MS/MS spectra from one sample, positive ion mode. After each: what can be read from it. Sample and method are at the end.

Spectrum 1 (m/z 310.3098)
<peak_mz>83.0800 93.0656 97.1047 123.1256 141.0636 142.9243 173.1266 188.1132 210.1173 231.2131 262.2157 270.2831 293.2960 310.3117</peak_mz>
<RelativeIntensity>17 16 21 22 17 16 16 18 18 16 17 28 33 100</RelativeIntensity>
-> The ion is C20H40NO+. Possibly formed in the source. Some main peaks are unassigned, so the spectrum may be mixed. RT = 516 s

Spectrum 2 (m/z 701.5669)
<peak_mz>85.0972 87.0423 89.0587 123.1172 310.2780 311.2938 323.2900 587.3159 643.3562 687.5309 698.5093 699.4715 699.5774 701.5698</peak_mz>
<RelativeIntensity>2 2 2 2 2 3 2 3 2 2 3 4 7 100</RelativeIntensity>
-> Fragments with one fitting formula: 123.1172 C9H15+, 89.0587 C4H9O2+. Commonly read as 89.0587 (polyethylene glycol unit), though other structures fit. RT = 537 s

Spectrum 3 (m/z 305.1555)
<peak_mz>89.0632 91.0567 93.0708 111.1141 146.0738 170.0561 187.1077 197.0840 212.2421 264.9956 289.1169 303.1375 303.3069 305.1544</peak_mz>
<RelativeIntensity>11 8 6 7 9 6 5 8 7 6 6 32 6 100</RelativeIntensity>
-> Fragments with one fitting formula: 93.0708 C7H9+. RT = 545 s

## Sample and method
Acquired on: maXis
Study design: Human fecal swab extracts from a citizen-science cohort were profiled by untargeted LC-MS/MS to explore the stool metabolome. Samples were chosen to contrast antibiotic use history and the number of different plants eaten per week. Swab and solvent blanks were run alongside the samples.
Run type: blank
Dataset: AMG 500 09202016
Tags: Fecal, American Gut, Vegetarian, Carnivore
